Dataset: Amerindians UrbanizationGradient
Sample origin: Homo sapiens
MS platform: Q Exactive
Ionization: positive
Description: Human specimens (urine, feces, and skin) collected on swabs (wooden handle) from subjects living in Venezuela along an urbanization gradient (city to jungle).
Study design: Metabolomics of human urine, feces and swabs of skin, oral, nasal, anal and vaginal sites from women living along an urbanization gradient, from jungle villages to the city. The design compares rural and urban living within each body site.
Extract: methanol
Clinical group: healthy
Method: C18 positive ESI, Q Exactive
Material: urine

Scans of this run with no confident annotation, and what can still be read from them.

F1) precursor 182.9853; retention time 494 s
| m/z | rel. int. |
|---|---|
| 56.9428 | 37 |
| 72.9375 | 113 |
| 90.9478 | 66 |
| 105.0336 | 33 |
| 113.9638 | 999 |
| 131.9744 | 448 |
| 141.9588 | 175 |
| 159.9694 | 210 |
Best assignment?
Likely inorganic or metal-containing ion.

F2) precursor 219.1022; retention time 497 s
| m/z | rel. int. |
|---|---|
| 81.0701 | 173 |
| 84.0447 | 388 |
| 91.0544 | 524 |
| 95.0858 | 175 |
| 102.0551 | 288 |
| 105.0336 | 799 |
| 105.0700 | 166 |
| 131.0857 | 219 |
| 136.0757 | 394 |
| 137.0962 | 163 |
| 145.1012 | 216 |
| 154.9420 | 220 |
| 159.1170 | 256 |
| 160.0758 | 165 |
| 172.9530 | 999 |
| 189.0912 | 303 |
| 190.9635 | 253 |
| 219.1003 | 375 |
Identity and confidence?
Best ion formula, uncertain: C13H15O3+. The call may need more than this one scan.

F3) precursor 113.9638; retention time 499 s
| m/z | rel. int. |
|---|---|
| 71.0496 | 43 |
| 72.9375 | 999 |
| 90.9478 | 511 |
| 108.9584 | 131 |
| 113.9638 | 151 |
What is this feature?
Likely iron adduct ion: FeC2H4NO+.

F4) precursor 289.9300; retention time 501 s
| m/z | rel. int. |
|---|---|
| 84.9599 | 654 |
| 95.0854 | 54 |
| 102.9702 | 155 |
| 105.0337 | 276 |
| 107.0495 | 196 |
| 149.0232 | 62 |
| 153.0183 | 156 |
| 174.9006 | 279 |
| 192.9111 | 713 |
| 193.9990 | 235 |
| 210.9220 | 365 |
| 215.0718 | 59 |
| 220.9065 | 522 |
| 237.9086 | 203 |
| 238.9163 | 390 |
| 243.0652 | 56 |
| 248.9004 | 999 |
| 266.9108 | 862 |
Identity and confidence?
Likely inorganic or metal-containing ion.

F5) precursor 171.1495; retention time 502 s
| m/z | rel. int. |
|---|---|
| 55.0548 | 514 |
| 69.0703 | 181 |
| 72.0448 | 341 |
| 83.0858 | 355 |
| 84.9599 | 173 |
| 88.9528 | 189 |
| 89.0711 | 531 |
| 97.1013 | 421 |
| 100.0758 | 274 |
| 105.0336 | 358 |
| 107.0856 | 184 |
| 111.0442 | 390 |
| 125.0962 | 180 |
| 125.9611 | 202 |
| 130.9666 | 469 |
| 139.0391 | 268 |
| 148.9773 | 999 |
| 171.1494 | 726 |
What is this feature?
Composition C9H19N2O+; not identified further. This scan alone may not settle the call.

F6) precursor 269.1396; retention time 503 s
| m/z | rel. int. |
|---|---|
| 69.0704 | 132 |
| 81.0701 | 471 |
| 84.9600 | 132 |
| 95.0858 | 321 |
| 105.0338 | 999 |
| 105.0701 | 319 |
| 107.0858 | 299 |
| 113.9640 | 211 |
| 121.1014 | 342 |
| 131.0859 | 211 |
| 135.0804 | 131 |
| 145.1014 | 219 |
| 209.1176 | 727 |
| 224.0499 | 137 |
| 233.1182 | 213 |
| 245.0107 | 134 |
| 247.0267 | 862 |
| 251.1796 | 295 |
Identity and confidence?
Best ion formula, uncertain: C14H21O5+. This ion alone may not settle the call.
Annotated peaks: m/z 69.0704 C5H9+; m/z 81.0701 C6H9+; m/z 95.0858 C7H11+; m/z 105.0338 C7H5O+; m/z 105.0701 C8H9+; m/z 107.0858 C8H11+; m/z 121.1014 C9H13+; m/z 131.0859 C10H11+; m/z 135.0804 C9H11O+; m/z 145.1014 C11H13+; m/z 209.1176 C12H17O3+; m/z 233.1182 C14H17O3+

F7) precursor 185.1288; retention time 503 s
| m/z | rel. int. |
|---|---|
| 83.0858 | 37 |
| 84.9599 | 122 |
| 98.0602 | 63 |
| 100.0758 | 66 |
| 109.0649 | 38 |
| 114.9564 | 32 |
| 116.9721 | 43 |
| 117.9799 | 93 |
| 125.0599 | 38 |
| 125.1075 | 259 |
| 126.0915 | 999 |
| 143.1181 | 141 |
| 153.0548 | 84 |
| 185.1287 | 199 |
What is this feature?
C9H17N2O2+; most likely C9H16N2O2 as [M+H]+. No structure assigned.
Annotated peaks: m/z 98.0602 C5H8NO+; m/z 100.0758 C5H10NO+; m/z 125.1075 C7H13N2+; m/z 126.0915 C7H12NO+; m/z 143.1181 C7H15N2O+; m/z 185.1287 C9H17N2O2+ precursor
Structure candidates for C9H16N2O2 [M+H]+, most likely first: N-[3-(2-oxopyrrolidin-1-yl)propyl]acetamide, CC(=O)NCCCN1CCCC1=O, p=0.51; none of these, p=0.49

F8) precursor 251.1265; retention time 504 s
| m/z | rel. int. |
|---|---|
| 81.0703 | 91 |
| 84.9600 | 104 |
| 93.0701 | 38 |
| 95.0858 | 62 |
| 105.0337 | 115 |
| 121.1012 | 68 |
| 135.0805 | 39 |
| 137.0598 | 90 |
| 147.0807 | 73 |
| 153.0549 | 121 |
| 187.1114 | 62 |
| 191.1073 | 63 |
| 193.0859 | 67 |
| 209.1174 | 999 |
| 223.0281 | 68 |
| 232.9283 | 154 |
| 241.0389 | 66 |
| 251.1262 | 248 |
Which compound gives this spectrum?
C14H19O4+; most likely C14H18O4 as [M+H]+. No structure assigned. This scan alone may not settle the call.
Annotated peaks: m/z 81.0703 C6H9+; m/z 95.0858 C7H11+; m/z 105.0337 C7H5O+; m/z 121.1012 C9H13+; m/z 137.0598 C8H9O2+; m/z 147.0807 C10H11O+; m/z 153.0549 C8H9O3+; m/z 187.1114 C13H15O+; m/z 191.1073 C12H15O2+; m/z 193.0859 C11H13O3+; m/z 209.1174 C12H17O3+; m/z 251.1262 C14H19O4+ precursor
